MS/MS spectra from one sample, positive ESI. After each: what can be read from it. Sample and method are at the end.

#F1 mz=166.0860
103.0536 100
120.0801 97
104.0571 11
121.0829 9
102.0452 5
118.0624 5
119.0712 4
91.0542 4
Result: Tentatively Phenylalanine, NC(Cc1ccccc1)C(=O)O (C9H11NO2, [M+H]+). (p = 0.67). Elutes at 0.8 min.
Peak assignments: 120.0801: C8H10N+; 103.0536: C8H7+
Ranked candidates for C9H11NO2 [M+H]+: Phenylalanine, NC(Cc1ccccc1)C(=O)O (67%); something else (33%)

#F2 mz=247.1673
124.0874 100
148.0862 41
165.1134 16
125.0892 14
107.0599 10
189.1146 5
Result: Ion formula probably C12H19N6+. (p = 0.74). Elutes at 14.2 min.
Peak assignments: 189.1146: C10H13N4+; 165.1134: C8H13N4+; 148.0862: C8H10N3+; 124.0874: C6H10N3+; 107.0599: C6H7N2+

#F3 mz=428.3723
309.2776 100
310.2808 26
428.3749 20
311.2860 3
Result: Tentatively CCCCCCCCC=CCCCCCCCC(=O)OCC[N+](C)(CCO)CCO or a related isomer (C25H50NO4, [M]+). (p = 0.59). Elutes at 8.3 min.
Peak assignments: 428.3749: C25H50NO4+ precursor; 309.2776: C20H37O2+
Ranked candidates for C25H50NO4 [M]+: CCCCCCCCC=CCCCCCCCC(=O)OCC[N+](C)(CCO)CCO (59%); something else (41%)

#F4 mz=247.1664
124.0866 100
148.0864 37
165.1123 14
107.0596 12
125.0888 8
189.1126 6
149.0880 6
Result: Ion formula probably C12H19N6+. (p = 0.74). Elutes at 14.3 min.
Peak assignments: 189.1126: C10H13N4+; 165.1123: C8H13N4+; 148.0864: C8H10N3+; 124.0866: C6H10N3+; 107.0596: C6H7N2+

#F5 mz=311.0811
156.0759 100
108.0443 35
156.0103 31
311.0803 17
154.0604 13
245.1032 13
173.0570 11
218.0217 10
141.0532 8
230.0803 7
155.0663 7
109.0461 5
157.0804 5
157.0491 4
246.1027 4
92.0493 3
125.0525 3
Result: [M+H]+ of C12H14N4O4S, probably Sulfadimethoxine, COc1cc(NS(=O)(=O)c2ccc(N)cc2)nc(OC)n1. Class: Benzene and substituted derivatives. (p = 0.78). Elutes at 4.7 min.
Peak assignments: 311.0803: C12H15N4O4S+ precursor; 245.1032: C12H13N4O2+; 218.0217: C6H8N3O4S+ (*S(=O)(=O)Nc1cc(OC)nc(OC)n1); 156.0759: C6H10N3O2+ (*Nc1cc(OC)nc(OC)n1); 156.0103: C6H6NO2S+ (*S(=O)(=O)c1ccc(N)cc1); 154.0604: C6H8N3O2+ (*Nc1cc(OC)nc(OC)n1); 141.0532: C7H9O3+; 108.0443: C6H6NO+
Ranked candidates for C12H14N4O4S [M+H]+: Sulfadimethoxine, COc1cc(NS(=O)(=O)c2ccc(N)cc2)nc(OC)n1 (78%); sulphamoprine, COc1cc(OC)nc(NS(=O)(=O)c2ccc(N)cc2)n1 (9%); Sulfadoxine, COc1ncnc(NS(=O)(=O)c2ccc(N)cc2)c1OC (5%); something else (8%)

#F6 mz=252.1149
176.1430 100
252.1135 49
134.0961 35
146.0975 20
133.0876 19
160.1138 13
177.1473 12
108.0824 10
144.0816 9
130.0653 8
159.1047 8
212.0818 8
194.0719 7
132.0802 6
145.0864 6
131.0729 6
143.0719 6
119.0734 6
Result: Tentative formulas, best first: C14H19ClNO+ 0.27. Elutes at 14.2 min.

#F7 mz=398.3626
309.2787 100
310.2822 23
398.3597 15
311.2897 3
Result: Tentatively CCCCCCCCC=CCCCCCCCC(=O)OCC[N+](C)(C)CCO or a related isomer (C24H48NO3, [M]+). Class: Fatty Acyls. (p = 0.58). Elutes at 8.5 min.
Peak assignments: 398.3597: C24H48NO3+ precursor; 309.2787: C20H37O2+
Ranked candidates for C24H48NO3 [M]+: CCCCCCCCC=CCCCCCCCC(=O)OCC[N+](C)(C)CCO (58%); something else (42%)

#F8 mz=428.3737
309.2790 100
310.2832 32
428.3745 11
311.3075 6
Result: Likely formula C25H50NO4 ([M]+, ion C25H50NO4+). (p = 0.78). Elutes at 8.3 min.
Peak assignments: 428.3745: C25H50NO4+ precursor; 309.2790: C20H37O2+
Ranked candidates for C25H50NO4 [M]+: CCCCCCCCC=CCCCCCCCC(=O)OCC[N+](C)(CCO)CCO (34%); CCCCCCCCCCCCCCCC(CC(=O)OCC[N+](C)(C)C)OC(C)=O (in silico) (3%); something else (63%)

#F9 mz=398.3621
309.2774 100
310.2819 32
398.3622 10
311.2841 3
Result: Tentatively CCCCCCCCC=CCCCCCCCC(=O)OCC[N+](C)(C)CCO or a related isomer (C24H48NO3, [M]+). Class: Fatty Acyls. (p = 0.58). Elutes at 8.5 min.
Peak assignments: 398.3622: C24H48NO3+ precursor; 309.2774: C20H37O2+
Ranked candidates for C24H48NO3 [M]+: CCCCCCCCC=CCCCCCCCC(=O)OCC[N+](C)(C)CCO (58%); something else (42%)

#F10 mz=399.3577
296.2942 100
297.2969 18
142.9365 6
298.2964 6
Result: Likely pendecamaine, CCCCCCCCCCCCCCCC(=O)NCCC[N+](C)(C)CC(=O)[O-] or a close isomer (C23H46N2O3, [M+H]+). Class: Carboxylic acids and derivatives. (p = 0.80). Elutes at 7.8 min.
Peak assignments: 296.2942: C19H38NO+
Ranked candidates for C23H46N2O3 [M+H]+: pendecamaine, CCCCCCCCCCCCCCCC(=O)NCCC[N+](C)(C)CC(=O)[O-] (80%); something else (20%)

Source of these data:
Study organism: Homo sapiens
Acquired on: maXis
Material: child mattress dust
Health: no asthma
Title: Mattress Dust
Tags: asthma
